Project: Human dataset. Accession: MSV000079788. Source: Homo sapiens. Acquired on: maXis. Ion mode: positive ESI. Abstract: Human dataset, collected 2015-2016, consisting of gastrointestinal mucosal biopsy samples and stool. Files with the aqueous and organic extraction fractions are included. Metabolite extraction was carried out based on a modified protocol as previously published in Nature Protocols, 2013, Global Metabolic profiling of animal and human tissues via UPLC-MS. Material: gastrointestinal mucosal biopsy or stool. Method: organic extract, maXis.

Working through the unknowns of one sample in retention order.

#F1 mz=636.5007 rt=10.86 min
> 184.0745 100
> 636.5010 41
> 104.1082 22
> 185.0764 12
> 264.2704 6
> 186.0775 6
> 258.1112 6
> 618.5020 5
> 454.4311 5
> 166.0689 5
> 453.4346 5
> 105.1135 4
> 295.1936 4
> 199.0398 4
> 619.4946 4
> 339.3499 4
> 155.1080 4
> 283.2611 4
Likely formula C34H70NO7P ([M+H]+, ion C34H71NO7P+). Likely class: Glycerophospholipids. This scan alone may not settle the call.

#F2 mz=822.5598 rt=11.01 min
> 184.0734 100
> 639.4951 29
> 763.4886 20 = C43H72O9P+
> 822.5606 17 = C46H81NO9P+ (precursor)
> 640.4979 15
> 185.0756 13
> 641.5051 13
> 146.9817 12
> 765.4990 11 = C43H74O9P+
> 305.9792 9
> 764.4857 8 = C42H71NO9P+
> 385.2735 7
> 766.5002 6 = C42H73NO9P+
> 642.5156 5
> 186.0781 4
> 633.5790 4
> 104.1062 4
> 637.4869 4
A weak lead: PC 38:6;O, C46H80NO9P, [M+H]+.

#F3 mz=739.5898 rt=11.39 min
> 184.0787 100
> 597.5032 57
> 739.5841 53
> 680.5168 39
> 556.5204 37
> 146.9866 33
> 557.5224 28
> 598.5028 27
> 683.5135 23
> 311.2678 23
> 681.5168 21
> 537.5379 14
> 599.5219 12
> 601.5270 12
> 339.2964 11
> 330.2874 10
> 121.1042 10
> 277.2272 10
Precursor loses C3H9N to 680.5168. No confident formula. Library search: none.

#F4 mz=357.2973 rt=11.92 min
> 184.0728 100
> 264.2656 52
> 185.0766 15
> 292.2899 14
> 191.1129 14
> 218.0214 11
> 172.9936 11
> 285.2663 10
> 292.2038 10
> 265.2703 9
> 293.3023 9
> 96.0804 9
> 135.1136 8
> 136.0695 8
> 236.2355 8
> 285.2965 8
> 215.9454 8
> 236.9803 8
Fragments with one fitting formula: 96.0804 C6H10N+. No confident formula. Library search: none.

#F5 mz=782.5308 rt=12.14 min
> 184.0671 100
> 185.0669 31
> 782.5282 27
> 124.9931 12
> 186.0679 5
Ion formula probably C43H77NO9P+.

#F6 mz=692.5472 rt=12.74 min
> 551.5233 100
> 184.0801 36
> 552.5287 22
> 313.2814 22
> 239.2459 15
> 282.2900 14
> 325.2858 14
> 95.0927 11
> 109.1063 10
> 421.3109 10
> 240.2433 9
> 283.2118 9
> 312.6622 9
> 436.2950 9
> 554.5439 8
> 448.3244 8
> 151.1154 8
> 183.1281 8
No confident formula. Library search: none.

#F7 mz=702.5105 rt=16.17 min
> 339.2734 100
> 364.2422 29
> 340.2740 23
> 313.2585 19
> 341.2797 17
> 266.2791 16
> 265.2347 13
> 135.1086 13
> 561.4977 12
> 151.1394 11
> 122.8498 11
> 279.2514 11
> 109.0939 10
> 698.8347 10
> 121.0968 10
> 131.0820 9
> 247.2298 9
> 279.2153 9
No confident formula. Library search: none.
